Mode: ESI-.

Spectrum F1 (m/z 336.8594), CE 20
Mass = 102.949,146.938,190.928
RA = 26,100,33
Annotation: Likely inorganic or metal-containing ion. (p = 0.80). tR 0.1 min.

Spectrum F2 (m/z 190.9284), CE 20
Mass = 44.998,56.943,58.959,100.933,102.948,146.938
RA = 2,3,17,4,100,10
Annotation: Likely inorganic or metal-containing ion. (p = 0.80). tR 0.1 min.

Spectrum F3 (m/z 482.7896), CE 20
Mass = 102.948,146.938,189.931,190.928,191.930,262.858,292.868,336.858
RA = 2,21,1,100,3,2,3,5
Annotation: Likely inorganic or metal-containing ion. (p = 0.80). tR 0.1 min.

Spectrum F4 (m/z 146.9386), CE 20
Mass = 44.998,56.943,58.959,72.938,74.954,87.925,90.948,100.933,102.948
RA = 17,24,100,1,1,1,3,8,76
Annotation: Likely inorganic or metal-containing ion. (p = 0.80). tR 0.1 min.

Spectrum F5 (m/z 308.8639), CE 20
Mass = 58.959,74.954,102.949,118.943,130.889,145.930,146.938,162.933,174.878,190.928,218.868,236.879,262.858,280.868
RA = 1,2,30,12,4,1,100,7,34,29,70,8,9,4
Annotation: Likely inorganic or metal-containing ion. (p = 0.80). tR 0.1 min.

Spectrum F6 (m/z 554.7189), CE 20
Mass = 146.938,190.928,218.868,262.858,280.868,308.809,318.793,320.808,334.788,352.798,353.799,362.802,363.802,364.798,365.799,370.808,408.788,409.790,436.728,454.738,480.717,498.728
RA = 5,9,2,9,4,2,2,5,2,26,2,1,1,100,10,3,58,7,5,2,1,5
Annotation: Likely inorganic or metal-containing ion. (p = 0.80). tR 0.1 min.

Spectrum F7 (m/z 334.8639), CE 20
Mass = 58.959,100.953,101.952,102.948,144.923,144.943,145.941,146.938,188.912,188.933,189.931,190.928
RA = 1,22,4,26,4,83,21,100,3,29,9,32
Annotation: Likely inorganic or metal-containing ion. (p = 0.80). tR 0.1 min.

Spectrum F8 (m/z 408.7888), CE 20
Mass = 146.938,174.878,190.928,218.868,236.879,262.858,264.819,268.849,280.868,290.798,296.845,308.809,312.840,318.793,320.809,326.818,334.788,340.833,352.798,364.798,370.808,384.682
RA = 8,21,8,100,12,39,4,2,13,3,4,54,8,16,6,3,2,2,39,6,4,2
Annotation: Likely inorganic or metal-containing ion. (p = 0.80). tR 0.1 min.

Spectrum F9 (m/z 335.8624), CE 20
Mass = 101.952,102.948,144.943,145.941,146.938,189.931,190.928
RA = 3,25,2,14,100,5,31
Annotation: Likely inorganic or metal-containing ion. (p = 0.80). tR 0.1 min.

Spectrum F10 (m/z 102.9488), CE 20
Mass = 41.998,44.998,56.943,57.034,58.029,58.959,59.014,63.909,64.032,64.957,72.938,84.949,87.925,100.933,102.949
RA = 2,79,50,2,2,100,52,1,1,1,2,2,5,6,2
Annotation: Mass differences fit CO2 to 58.959, CH2O2 to 56.943. tR 0.1 min.

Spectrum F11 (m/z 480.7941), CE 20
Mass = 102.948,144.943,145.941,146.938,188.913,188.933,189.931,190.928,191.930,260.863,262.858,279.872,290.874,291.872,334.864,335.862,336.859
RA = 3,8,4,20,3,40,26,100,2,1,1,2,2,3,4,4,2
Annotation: Likely inorganic or metal-containing ion. (p = 0.80). tR 0.1 min.

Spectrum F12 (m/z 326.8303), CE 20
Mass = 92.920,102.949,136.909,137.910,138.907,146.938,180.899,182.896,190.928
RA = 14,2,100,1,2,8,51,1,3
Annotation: Likely inorganic or metal-containing ion. (p = 0.80). tR 0.1 min.

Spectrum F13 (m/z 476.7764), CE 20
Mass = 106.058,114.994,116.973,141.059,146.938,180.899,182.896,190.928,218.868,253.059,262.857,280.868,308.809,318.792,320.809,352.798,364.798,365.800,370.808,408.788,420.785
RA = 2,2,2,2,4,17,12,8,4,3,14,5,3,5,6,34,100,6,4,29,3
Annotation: Likely inorganic or metal-containing ion. (p = 0.80). tR 0.1 min.

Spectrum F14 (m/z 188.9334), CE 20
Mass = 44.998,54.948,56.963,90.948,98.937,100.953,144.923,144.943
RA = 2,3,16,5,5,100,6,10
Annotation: Likely inorganic or metal-containing ion. (p = 0.80). tR 0.1 min.

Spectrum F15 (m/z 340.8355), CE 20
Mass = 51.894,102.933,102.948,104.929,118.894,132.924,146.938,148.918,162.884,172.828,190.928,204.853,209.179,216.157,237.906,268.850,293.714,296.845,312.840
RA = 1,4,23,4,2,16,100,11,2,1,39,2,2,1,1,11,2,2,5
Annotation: Likely inorganic or metal-containing ion. (p = 0.80). tR 0.1 min.

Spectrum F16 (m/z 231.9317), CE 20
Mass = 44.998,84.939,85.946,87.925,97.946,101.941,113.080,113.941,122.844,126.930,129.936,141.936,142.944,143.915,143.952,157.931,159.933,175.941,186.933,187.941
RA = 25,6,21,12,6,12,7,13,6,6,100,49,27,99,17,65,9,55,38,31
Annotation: Likely inorganic or metal-containing ion. (p = 0.80). tR 0.1 min.

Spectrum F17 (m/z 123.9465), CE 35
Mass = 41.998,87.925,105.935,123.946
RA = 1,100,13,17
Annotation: Likely inorganic or metal-containing ion. This scan alone may not settle the call. (p = 0.78). tR 0.1 min.

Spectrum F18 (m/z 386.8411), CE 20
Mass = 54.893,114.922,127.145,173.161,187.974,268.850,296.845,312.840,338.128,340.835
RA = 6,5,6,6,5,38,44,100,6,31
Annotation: Likely inorganic or metal-containing ion. (p = 0.80). tR 0.2 min.

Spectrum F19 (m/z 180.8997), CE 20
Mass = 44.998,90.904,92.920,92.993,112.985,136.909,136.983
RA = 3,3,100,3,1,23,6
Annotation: Likely inorganic or metal-containing ion. (p = 0.80). tR 0.2 min.

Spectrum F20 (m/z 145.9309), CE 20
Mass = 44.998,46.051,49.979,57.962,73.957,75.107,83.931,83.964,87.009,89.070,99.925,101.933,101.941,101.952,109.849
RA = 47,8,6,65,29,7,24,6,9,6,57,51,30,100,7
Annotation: Likely inorganic or metal-containing ion. (p = 0.80). tR 0.2 min.

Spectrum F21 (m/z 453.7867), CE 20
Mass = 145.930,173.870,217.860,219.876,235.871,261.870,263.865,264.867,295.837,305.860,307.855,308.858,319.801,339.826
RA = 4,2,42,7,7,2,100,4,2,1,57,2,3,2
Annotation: Likely inorganic or metal-containing ion. (p = 0.80). tR 0.2 min.

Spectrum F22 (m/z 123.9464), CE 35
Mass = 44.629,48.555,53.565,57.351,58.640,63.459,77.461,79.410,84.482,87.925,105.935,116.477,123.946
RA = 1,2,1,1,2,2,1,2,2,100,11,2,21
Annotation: Likely inorganic or metal-containing ion. (p = 0.80). tR 0.3 min.

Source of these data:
Sample origin: Homo sapiens
MS platform: Thermo Orbitrap Fusion Lumos Tribrid
Preparation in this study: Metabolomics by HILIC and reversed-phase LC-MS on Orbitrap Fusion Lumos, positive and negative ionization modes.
Treatment: untreated control
Method: reversed-phase negative mode
Material: CAR-T cells
Health: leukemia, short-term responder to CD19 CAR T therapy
Sample metadata: outcome: Short term responders
Data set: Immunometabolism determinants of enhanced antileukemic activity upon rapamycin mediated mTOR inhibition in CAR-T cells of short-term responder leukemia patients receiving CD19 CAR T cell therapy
